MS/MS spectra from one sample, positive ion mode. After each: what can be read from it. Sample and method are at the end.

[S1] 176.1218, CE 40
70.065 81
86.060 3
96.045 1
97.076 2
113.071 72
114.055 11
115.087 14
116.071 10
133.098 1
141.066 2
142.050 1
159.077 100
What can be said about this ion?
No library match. Formula: undetermined. Fragments with one fitting formula: 70.065 C4H8N+. Commonly read as 70.065 (proline immonium), though other structures fit. The spectrum may be mixed. Observed at 9.6 min.

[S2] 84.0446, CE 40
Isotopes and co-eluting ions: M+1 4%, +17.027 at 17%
56.050 26 C3H6N+
65.437 1
79.343 1
80.450 1
84.045 100 C4H6NO+ precursor
Identity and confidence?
Ion C4H6NO+, likely [M+H]+ of C4H5NO; structure open. This scan alone may not settle the call. Observed at 9.6 min.

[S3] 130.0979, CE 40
56.050 3
57.070 5 C4H9+
74.096 6 C4H12N+
84.045 100 C4H6NO+
85.029 7
102.055 4
116.917 2
What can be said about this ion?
Ion C5H12N3O+, likely [M+H]+ of C5H11N3O; structure open. The spectrum may be mixed. Observed at 9.6 min.
Structure candidates for C5H11N3O [M+H]+, most likely first: 4-guanidinobutanal, N=C(N)NCCCC=O (10%) | other (90%)

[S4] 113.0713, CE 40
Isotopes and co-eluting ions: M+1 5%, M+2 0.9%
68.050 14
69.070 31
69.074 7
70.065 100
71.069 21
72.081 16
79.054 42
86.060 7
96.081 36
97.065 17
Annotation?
Composition C5H9N2O+; not identified further. Observed at 9.6 min.

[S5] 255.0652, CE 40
84.045 70 C4H6NO+
84.081 7 C5H10N+
108.012 12 C2H6NO2S+
122.028 6 C3H8NO2S+
126.022 100 C2H8NO3S+
130.050 36 C5H8NO3+ from *C(=O)CCC(N)C(=O)O
134.027 8 C4H8NO2S+
164.038 19 C5H10NO3S+
176.962 5
192.033 56 C6H10NO4S+
218.928 7
236.939 27
238.038 38 C7H12NO6S+
255.065 69 C7H15N2O6S+ precursor
What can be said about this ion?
[M+H]+ of C7H14N2O6S, probably Glutaurine, NC(CCC(=O)NCCS(=O)(=O)O)C(=O)O. Class: Carboxylic acids and derivatives. Observed at 9.7 min.
Structure candidates for C7H14N2O6S [M+H]+, most likely first: Glutaurine, NC(CCC(=O)NCCS(=O)(=O)O)C(=O)O (80%) | other (20%)

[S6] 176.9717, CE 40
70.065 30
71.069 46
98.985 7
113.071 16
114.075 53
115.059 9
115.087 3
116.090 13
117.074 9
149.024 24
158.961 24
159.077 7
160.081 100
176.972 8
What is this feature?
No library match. Formula: undetermined. The spectrum may be mixed. Observed at 9.5 min.

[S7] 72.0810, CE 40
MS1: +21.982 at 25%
55.055 5 C4H7+
57.058 2
67.025 1
70.065 1
72.081 100 C4H10N+ precursor
Best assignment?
Composition C4H10N+; not identified further. May be an in-source fragment. Observed at 9.6 min.

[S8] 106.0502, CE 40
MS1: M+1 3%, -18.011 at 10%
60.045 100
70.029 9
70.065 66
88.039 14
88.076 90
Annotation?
[M+H]+ of C3H7NO3, probably SERINE, NC(CO)C(=O)O. Observed at 9.6 min.

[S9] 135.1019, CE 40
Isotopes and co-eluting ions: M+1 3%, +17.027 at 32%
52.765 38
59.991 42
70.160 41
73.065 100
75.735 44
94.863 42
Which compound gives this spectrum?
Ion C6H15O3+, likely [M+H]+ of C6H14O3; structure open. Much of the strong signal is not assigned to this ion. Observed at 9.6 min.

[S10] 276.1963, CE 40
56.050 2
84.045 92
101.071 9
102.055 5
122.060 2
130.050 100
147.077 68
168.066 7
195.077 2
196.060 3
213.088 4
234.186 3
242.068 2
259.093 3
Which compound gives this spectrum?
Composition C17H26NO2+; not identified further. This scan alone may not settle the call. Much of the strong signal is not assigned to this ion. The spectrum may be mixed. Observed at 9.6 min.

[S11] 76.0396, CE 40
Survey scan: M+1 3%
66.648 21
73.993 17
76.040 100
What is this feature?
Composition C2H6NO2+; not identified further. This scan alone may not settle the call. Observed at 9.5 min.

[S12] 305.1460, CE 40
70.065 84 C4H8N+
84.045 66 C4H6NO+
113.071 71 C5H9N2O+
114.056 21 C5H8NO2+
115.087 23 C5H11N2O+
116.071 13 C5H10NO2+
130.050 19 C5H8NO3+ from *C(=O)CCC(N)C(=O)O
133.097 10 C5H13N2O2+
159.077 100 C6H11N2O3+ from *C(CCCNC(N)=O)C(=O)O
176.104 43 C6H14N3O3+ from *NC(CCCNC(N)=O)C(=O)O
225.088 19 C10H13N2O4+
271.092 11
288.120 66 C11H18N3O6+
305.146 46 C11H21N4O6+ precursor
Which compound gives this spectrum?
[M+H]+ of C11H20N4O6, probably gamma-glutamylcitrulline, NC(=O)NCCCC(NC(=O)CCC(N)C(=O)O)C(=O)O. Observed at 9.6 min.
Structure candidates for C11H20N4O6 [M+H]+, most likely first: gamma-glutamylcitrulline, NC(=O)NCCCC(NC(=O)CCC(N)C(=O)O)C(=O)O (77%) | other (23%)

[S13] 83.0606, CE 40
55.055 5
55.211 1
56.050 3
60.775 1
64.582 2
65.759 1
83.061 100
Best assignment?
Ion C4H7N2+, likely [M+H]+ of C4H6N2; structure open. Observed at 9.6 min.

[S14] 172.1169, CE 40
55.055 8 C4H7+
67.055 66 C5H7+
81.070 11 C6H9+
83.061 6
83.086 6 C6H11+
95.086 9 C7H11+
98.985 33
109.102 100 C8H13+
115.965 6
119.086 7
126.092 6
126.112 36
155.107 21
172.116 70 C9H18NS+ precursor
Annotation?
Ion formula probably C9H18NS+. The spectrum may be mixed. Observed at 9.6 min.

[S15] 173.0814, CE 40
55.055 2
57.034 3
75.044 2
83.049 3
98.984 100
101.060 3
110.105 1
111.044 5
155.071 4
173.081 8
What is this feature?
Composition C8H13O4+; not identified further. May be an in-source fragment. Much of the strong signal is not assigned to this ion. The spectrum may be mixed. Observed at 9.6 min.

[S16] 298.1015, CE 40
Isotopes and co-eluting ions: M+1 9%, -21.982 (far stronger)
61.063 2
123.054 7 C4H8N2NaO+
124.037 2 C4H7NNaO2+
136.062 4
151.048 31 C5H8N2NaO2+
152.032 27 C5H7NNaO3+
169.059 53 C5H10N2NaO3+
191.079 4 C8H12N2NaO2+
253.079 6 C9H14N2NaO5+
263.065 5
280.091 14 C10H15N3NaO5+
281.074 12
298.102 100 C10H17N3NaO6+ precursor
Which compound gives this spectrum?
[M+Na]+ of C10H17N3O6, probably gamma-Glutamylglutamine, NC(=O)CCC(NC(=O)CCC(N)C(=O)O)C(=O)O. Observed at 9.5 min.
Structure candidates for C10H17N3O6 [M+Na]+, most likely first: gamma-Glutamylglutamine, NC(=O)CCC(NC(=O)CCC(N)C(=O)O)C(=O)O (85%) | other (15%)

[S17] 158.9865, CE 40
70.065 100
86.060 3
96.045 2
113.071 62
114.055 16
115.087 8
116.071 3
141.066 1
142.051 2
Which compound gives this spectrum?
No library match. Formula: undetermined. The spectrum may be mixed. Observed at 9.6 min.

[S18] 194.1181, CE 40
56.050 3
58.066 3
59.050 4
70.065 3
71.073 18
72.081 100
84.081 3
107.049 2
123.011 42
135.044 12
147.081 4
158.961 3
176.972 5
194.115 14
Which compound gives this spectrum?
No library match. Formula: undetermined. Fragments with one fitting formula: 72.081 C4H10N+. The spectrum may be mixed. Observed at 9.5 min.

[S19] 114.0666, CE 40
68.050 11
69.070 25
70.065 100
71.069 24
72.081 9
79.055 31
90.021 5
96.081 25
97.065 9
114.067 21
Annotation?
Composition C4H8N3O+; not identified further. This ion alone may not settle the call. The spectrum may be mixed. Observed at 9.6 min.

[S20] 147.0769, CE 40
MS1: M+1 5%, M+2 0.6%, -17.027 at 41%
62.238 18
84.045 100 C4H6NO+
100.496 19
116.600 18
120.774 20
125.722 20
130.050 64 C5H8NO3+
134.782 20
Identity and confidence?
[M+H]+ of C5H10N2O3, probably Glutamine, NC(=O)CCC(N)C(=O)O. Observed at 9.5 min.
Structure candidates for C5H10N2O3 [M+H]+, most likely first: Glutamine, NC(=O)CCC(N)C(=O)O (79%) | other (21%)

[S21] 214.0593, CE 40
58.066 20 C3H8N+
59.050 14 C3H7O+
72.081 67 C4H10N+
88.076 10 C4H10NO+
90.092 95 C4H12NO+
123.011 7
125.007 100
170.065 37
What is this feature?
Composition C6H13KN3O3+; not identified further. Class: Carboxylic acids and derivatives. This ion alone may not settle the call. The spectrum may be mixed. Observed at 9.6 min.

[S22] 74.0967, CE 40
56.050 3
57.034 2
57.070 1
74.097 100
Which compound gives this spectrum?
Ion formula probably C4H12N+. Observed at 9.7 min.

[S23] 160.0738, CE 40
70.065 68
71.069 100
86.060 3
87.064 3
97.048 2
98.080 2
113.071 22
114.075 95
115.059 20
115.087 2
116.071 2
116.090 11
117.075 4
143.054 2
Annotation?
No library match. Formula: undetermined. Fragments with one fitting formula: 113.071 C5H9N2O+, 70.065 C4H8N+. Commonly read as 70.065 (proline immonium), though other structures fit. The spectrum may be mixed. Observed at 9.6 min.

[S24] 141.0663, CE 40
55.055 9 C4H7+
58.065 12 C3H8N+
70.065 35 C4H8N+
71.061 11 C3H7N2+
85.076 49 C4H9N2+
98.071 23
112.087 100
113.071 69 C5H9N2O+
141.066 33 C6H9N2O2+ precursor
Which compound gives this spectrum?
Ion formula probably C6H9N2O2+. The spectrum may be mixed. Observed at 9.6 min.

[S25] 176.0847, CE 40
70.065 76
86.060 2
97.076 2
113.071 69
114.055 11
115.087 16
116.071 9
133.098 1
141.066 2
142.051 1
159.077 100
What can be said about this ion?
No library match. Formula: undetermined. Fragments with one fitting formula: 115.087 C5H11N2O+, 113.071 C5H9N2O+, 70.065 C4H8N+. Commonly read as 70.065 (proline immonium), though other structures fit. The spectrum may be mixed. Observed at 9.6 min.

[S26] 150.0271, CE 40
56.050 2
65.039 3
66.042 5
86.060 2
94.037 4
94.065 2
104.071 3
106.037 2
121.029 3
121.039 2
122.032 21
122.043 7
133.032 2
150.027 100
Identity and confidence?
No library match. Formula: undetermined. Losses from the precursor: CO to 122.032. Observed at 9.6 min.

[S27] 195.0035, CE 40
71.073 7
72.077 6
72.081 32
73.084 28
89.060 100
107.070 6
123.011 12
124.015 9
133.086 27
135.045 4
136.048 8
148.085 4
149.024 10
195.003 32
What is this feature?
Composition C3H9NaO6P+; not identified further. This ion alone may not settle the call. Much of the strong signal is not assigned to this ion. The spectrum may be mixed. Observed at 9.5 min.

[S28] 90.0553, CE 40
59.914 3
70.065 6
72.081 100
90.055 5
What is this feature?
Composition C3H8NO2+; not identified further. This scan alone may not settle the call. Much of the strong signal is not assigned to this ion. Observed at 9.5 min.

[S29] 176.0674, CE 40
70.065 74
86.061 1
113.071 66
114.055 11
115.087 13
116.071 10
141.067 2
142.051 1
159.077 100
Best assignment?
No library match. Formula: undetermined. Fragments with one fitting formula: 114.055 C5H8NO2+, 113.071 C5H9N2O+, 70.065 C4H8N+. Commonly read as 70.065 (proline immonium), though other structures fit. The spectrum may be mixed. Observed at 9.6 min.

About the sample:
Instrument: Thermo Q Exactive HF-X Orbitrap
Preparation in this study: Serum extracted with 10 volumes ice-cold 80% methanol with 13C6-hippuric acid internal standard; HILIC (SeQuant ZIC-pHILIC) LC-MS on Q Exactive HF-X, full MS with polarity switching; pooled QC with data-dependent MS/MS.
This injection: method: positive ion data-dependent MS/MS; run type: pooled QC; material: Blood (serum); chromatography: HILIC; SeQuant ZIC- pHILIC (150 x 2.1mm,5um)
Project: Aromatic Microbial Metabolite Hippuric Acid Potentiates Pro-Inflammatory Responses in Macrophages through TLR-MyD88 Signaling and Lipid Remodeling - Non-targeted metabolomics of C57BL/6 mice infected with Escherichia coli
